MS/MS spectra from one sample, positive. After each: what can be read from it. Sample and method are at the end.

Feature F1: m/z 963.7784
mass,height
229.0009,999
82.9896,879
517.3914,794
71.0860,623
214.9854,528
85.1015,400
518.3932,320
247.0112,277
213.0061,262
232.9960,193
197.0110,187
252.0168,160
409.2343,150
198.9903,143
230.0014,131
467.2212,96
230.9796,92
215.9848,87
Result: Fragments with one fitting formula: 85.1015 C6H13+, 71.0860 C5H11+. RT = 260 s

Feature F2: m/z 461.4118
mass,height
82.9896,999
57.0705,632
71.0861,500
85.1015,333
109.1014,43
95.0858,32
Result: Tentative composition C27H58O3P+. (p = 0.71). RT = 270 s.
Assigned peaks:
- 57.0705: C4H9+
- 71.0861: C5H11+
- 82.9896: H4O3P+
- 85.1015: C6H13+
- 109.1014: C8H13+

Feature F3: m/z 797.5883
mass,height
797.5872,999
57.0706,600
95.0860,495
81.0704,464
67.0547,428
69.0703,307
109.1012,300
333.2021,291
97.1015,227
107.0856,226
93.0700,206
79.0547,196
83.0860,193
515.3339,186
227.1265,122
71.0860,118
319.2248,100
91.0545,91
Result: Likely the lipid PE 40:4 (C45H82NO8P, [M+H]+). The selected precursor is its M+1 isotope peak. (p = 0.71). RT = 273 s

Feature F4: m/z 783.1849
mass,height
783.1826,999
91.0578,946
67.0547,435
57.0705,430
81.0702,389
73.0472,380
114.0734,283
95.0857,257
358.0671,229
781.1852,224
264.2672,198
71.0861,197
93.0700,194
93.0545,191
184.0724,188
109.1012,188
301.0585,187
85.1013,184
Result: Fragments with one fitting formula: 109.1012 C8H13+, 95.0857 C7H11+, 93.0700 C7H9+, 93.0545 C3H9O3+, 85.1013 C6H13+, 81.0702 C6H9+, 71.0861 C5H11+, 67.0547 C5H7+, 57.0705 C4H9+. RT = 273 s

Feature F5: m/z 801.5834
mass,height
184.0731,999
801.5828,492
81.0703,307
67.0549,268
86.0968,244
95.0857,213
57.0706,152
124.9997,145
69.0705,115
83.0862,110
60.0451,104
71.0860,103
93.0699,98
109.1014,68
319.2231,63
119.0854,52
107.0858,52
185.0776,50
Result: Fragments with one fitting formula: 119.0854 C9H11+, 109.1014 C8H13+, 107.0858 C8H11+, 95.0857 C7H11+, 93.0699 C7H9+, 86.0968 C5H12N+, 83.0862 C6H11+, 81.0703 C6H9+, 71.0860 C5H11+, 69.0705 C5H9+, 67.0549 C5H7+, 60.0451 C2H6NO+, 57.0706 C4H9+. RT = 262 s

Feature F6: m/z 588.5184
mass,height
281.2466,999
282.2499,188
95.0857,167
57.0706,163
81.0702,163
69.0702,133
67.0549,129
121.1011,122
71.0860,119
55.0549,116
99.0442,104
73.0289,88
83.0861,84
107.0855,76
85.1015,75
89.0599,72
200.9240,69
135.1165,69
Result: Ranked ion formulas (unconfirmed): C34H70NO6+, score 0.84. If right, neutral C34H66O6, [M+NH4]+. If C34H70NO6+: fragment formulas: 281.2466 C18H33O2+, 135.1165 C10H15+, 121.1011 C9H13+, 107.0855 C8H11+, 99.0442 C5H7O2+, 95.0857 C7H11+, 85.1015 C6H13+, 83.0861 C6H11+, 81.0702 C6H9+, 73.0289 C3H5O2+, 71.0860 C5H11+, 69.0702 C5H9+, 67.0549 C5H7+, 57.0706 C4H9+, 55.0549 C4H7+. RT = 259 s

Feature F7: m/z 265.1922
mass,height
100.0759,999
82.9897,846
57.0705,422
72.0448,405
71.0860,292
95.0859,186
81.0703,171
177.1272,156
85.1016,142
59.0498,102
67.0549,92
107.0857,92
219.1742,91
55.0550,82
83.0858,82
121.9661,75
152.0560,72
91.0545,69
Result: Fragments with one fitting formula: 107.0857 C8H11+, 100.0759 C5H10NO+, 95.0859 C7H11+, 91.0545 C7H7+, 85.1016 C6H13+, 83.0858 C6H11+, 81.0703 C6H9+, 72.0448 C3H6NO+, 71.0860 C5H11+, 67.0549 C5H7+, 59.0498 C3H7O+, 57.0705 C4H9+, 55.0550 C4H7+. RT = 263 s

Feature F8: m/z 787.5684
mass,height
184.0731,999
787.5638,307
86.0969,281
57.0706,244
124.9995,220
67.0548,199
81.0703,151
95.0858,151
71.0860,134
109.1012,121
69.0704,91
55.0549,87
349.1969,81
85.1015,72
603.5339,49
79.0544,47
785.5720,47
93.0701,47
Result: Fragments with one fitting formula: 109.1012 C8H13+, 95.0858 C7H11+, 86.0969 C5H12N+, 85.1015 C6H13+, 81.0703 C6H9+, 71.0860 C5H11+, 69.0704 C5H9+, 67.0548 C5H7+, 57.0706 C4H9+, 55.0549 C4H7+. RT = 258 s

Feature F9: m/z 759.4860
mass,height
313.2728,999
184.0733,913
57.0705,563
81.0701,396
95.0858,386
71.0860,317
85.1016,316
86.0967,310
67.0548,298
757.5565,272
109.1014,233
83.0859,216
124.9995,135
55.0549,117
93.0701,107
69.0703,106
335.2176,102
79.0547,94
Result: Fragments with one fitting formula: 109.1014 C8H13+, 95.0858 C7H11+, 93.0701 C7H9+, 86.0967 C5H12N+, 85.1016 C6H13+, 83.0859 C6H11+, 81.0701 C6H9+, 79.0547 C6H7+, 71.0860 C5H11+, 69.0703 C5H9+, 67.0548 C5H7+, 57.0705 C4H9+, 55.0549 C4H7+. RT = 276 s

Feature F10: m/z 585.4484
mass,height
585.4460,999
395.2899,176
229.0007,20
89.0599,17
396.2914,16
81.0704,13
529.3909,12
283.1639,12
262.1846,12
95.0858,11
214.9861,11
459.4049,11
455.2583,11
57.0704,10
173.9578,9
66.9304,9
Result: The ion is C35H62NaO5+. Another ion of the same compound would help confirm this. RT = 272 s

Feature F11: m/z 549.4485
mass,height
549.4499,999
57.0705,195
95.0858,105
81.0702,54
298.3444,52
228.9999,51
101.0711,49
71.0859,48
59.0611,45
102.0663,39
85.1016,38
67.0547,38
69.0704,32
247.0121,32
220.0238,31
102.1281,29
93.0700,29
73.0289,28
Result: Fragments with one fitting formula: 102.1281 C6H16N+, 102.0663 C3H8N3O+, 101.0711 C4H9N2O+, 95.0858 C7H11+, 93.0700 C7H9+, 85.1016 C6H13+, 81.0702 C6H9+, 73.0289 C3H5O2+, 71.0859 C5H11+, 69.0704 C5H9+, 67.0547 C5H7+, 59.0611 C2H7N2+, 57.0705 C4H9+. Ranked ion formulas (unconfirmed): C29H61N2O7+, score 0.12. RT = 264 s

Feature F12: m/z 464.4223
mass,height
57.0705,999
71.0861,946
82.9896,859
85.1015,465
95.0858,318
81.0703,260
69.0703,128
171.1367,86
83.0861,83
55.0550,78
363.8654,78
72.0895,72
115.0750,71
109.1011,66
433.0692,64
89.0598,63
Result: Tentative composition C26H59NO3P+. Another ion of the same compound would help confirm this. (p = 0.71). RT = 259 s.
Assigned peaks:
- 55.0550: C4H7+
- 57.0705: C4H9+
- 69.0703: C5H9+
- 71.0861: C5H11+
- 81.0703: C6H9+
- 82.9896: H4O3P+
- 83.0861: C6H11+
- 85.1015: C6H13+
- 95.0858: C7H11+
- 109.1011: C8H13+

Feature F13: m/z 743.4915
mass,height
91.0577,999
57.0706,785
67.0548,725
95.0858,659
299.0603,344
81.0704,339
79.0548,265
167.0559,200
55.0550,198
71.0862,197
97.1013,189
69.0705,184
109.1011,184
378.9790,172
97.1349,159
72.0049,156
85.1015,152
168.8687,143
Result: Fragments with one fitting formula: 109.1011 C8H13+, 97.1013 C7H13+, 95.0858 C7H11+, 85.1015 C6H13+, 81.0704 C6H9+, 79.0548 C6H7+, 71.0862 C5H11+, 69.0705 C5H9+, 67.0548 C5H7+, 57.0706 C4H9+. RT = 276 s

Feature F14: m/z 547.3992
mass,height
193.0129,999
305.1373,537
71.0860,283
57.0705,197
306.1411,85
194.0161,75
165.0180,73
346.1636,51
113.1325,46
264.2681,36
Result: C33H55O6+; most likely C33H54O6 as [M+H]+. No structure assigned. Likely class: Benzene and substituted derivatives. (p = 0.99). RT = 269 s.
Ranked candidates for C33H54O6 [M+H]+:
- Tris(2-ethylhexyl)trimellitate, CCCCC(CC)COC(=O)c1ccc(C(=O)OCC(CC)CCCC)c(C(=O)OCC(CC)CCCC)c1 (0.30)
- tris(6-methylheptyl) benzene-1,2,4-tricarboxylate, CC(C)CCCCCOC(=O)c1ccc(C(=O)OCCCCCC(C)C)c(C(=O)OCCCCCC(C)C)c1 (0.12)
- trioctyl benzene-1,2,4-tricarboxylate, CCCCCCCCOC(=O)c1ccc(C(=O)OCCCCCCCC)c(C(=O)OCCCCCCCC)c1 (0.11)
- tris(2-ethylhexyl) benzene-1,2,3-tricarboxylate, CCCCC(CC)COC(=O)c1cccc(C(=O)OCC(CC)CCCC)c1C(=O)OCC(CC)CCCC (0.04)
- tris(6-methylheptyl) benzene-1,2,3-tricarboxylate, CC(C)CCCCCOC(=O)c1cccc(C(=O)OCCCCCC(C)C)c1C(=O)OCCCCCC(C)C (0.04)
- not listed (0.39)
Assigned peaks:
- 57.0705: C4H9+
- 71.0860: C5H11+
- 113.1325: C8H17+
- 165.0180: C8H5O4+
- 193.0129: C9H5O5+
- 305.1373: C17H21O5+

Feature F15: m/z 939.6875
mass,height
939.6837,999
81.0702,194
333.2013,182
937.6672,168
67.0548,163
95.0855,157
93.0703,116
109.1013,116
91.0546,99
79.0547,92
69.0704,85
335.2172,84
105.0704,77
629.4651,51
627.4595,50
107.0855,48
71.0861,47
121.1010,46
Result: Fragments with one fitting formula: 121.1010 C9H13+, 109.1013 C8H13+, 107.0855 C8H11+, 105.0704 C8H9+, 95.0855 C7H11+, 93.0703 C7H9+, 91.0546 C7H7+, 81.0702 C6H9+, 79.0547 C6H7+, 71.0861 C5H11+, 69.0704 C5H9+, 67.0548 C5H7+. RT = 258 s

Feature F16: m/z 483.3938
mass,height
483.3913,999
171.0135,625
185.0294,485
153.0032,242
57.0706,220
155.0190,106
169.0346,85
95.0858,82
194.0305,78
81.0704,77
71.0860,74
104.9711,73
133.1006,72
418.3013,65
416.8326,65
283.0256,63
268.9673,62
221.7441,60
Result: Tentative composition C27H57NaO3P+. Another ion of the same compound would help confirm this. Some main peaks are unassigned, so the spectrum may be mixed. RT = 273 s

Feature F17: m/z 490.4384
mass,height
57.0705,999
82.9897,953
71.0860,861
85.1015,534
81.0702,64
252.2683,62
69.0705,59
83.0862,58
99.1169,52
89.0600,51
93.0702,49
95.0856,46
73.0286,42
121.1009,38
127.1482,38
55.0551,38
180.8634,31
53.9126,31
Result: Fragments with one fitting formula: 99.1169 C7H15+, 89.0600 C4H9O2+, 85.1015 C6H13+, 83.0862 C6H11+, 81.0702 C6H9+, 71.0860 C5H11+, 69.0705 C5H9+, 57.0705 C4H9+. Ranked ion formulas (unconfirmed): C28H61NO3P+, score 0.13. RT = 258 s

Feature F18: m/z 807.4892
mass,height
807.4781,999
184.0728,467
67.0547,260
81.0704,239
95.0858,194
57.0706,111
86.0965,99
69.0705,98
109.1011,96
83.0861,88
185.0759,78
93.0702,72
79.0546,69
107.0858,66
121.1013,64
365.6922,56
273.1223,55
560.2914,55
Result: Fragments with one fitting formula: 121.1013 C9H13+, 109.1011 C8H13+, 107.0858 C8H11+, 95.0858 C7H11+, 93.0702 C7H9+, 86.0965 C5H12N+, 83.0861 C6H11+, 81.0704 C6H9+, 79.0546 C6H7+, 69.0705 C5H9+, 67.0547 C5H7+, 57.0706 C4H9+. RT = 269 s

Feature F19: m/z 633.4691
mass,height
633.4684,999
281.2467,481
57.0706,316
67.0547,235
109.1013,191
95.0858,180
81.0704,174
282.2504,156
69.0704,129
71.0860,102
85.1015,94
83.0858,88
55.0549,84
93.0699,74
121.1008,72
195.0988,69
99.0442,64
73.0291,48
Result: Fragments with one fitting formula: 121.1008 C9H13+, 109.1013 C8H13+, 99.0442 C5H7O2+, 95.0858 C7H11+, 93.0699 C7H9+, 85.1015 C6H13+, 83.0858 C6H11+, 81.0704 C6H9+, 73.0291 C3H5O2+, 71.0860 C5H11+, 69.0704 C5H9+, 67.0547 C5H7+, 57.0706 C4H9+, 55.0549 C4H7+. Ranked ion formulas (unconfirmed): C36H66NaO7+, score 0.20; C38H65O7+, score 0.14. RT = 257 s

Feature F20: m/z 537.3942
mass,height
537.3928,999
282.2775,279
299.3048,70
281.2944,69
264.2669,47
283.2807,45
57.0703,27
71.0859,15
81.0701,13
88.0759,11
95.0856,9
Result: Fragments with one fitting formula: 71.0859 C5H11+, 57.0703 C4H9+. RT = 272 s

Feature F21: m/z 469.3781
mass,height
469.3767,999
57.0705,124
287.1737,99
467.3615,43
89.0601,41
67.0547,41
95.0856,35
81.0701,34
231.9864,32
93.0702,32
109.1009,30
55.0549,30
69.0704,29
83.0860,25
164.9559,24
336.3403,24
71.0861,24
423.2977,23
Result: C26H55NaO3P+; most likely C26H55O3P as [M+Na]+. No structure assigned. This scan alone may not settle the call. (p = 0.78). RT = 257 s.
Ranked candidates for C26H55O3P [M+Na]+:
- ditridecyl hydrogen phosphite, CCCCCCCCCCCCCOP(O)OCCCCCCCCCCCCC (0.27)
- bis(11-methyldodecyl) hydrogen phosphite, CC(C)CCCCCCCCCCOP(O)OCCCCCCCCCCC(C)C (0.09)
- not listed (0.64)
Assigned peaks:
- 55.0549: C4H7+
- 57.0705: C4H9+
- 67.0547: C5H7+
- 69.0704: C5H9+
- 71.0861: C5H11+
- 81.0701: C6H9+
- 83.0860: C6H11+
- 93.0702: C7H9+
- 95.0856: C7H11+
- 109.1009: C8H13+
- 287.1737: C13H29NaO3P+
- 469.3767: C26H55NaO3P+ precursor

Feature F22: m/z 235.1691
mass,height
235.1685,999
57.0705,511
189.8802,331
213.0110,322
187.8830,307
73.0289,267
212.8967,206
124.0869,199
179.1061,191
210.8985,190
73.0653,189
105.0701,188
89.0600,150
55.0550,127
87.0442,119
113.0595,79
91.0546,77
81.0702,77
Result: Neutral losses: C4H8 to 179.1061. Fragments with one fitting formula: 105.0701 C8H9+, 91.0546 C7H7+, 89.0600 C4H9O2+, 87.0442 C4H7O2+, 81.0702 C6H9+, 73.0653 C4H9O+, 73.0289 C3H5O2+, 57.0705 C4H9+, 55.0550 C4H7+. RT = 260 s

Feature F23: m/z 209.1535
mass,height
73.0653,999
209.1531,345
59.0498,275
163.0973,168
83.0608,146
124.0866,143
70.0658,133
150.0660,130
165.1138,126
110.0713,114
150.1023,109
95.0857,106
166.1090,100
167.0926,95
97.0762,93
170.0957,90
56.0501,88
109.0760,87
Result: Fragments with one fitting formula: 150.1023 C8H12N3+, 95.0857 C7H11+, 73.0653 C4H9O+, 59.0498 C3H7O+. RT = 261 s

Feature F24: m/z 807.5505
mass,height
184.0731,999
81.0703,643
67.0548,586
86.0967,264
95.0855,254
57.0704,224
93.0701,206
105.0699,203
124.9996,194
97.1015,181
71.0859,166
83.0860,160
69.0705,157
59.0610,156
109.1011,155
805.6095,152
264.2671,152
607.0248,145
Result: Fragments with one fitting formula: 109.1011 C8H13+, 105.0699 C8H9+, 97.1015 C7H13+, 95.0855 C7H11+, 93.0701 C7H9+, 86.0967 C5H12N+, 83.0860 C6H11+, 81.0703 C6H9+, 71.0859 C5H11+, 69.0705 C5H9+, 67.0548 C5H7+, 59.0610 C2H7N2+, 57.0704 C4H9+. RT = 272 s

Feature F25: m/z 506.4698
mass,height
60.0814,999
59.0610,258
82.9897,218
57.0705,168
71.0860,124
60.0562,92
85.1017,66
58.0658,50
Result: Fragments with one fitting formula: 85.1017 C6H13+, 71.0860 C5H11+, 60.0814 C3H10N+, 59.0610 C2H7N2+, 58.0658 C3H8N+, 57.0705 C4H9+. RT = 262 s

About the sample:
MS platform: Q Exactive Plus
Study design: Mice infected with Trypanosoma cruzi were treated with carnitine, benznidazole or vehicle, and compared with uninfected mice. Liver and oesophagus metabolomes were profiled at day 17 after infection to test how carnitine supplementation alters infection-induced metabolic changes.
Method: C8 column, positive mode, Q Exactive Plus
Run type: pooled QC
Study: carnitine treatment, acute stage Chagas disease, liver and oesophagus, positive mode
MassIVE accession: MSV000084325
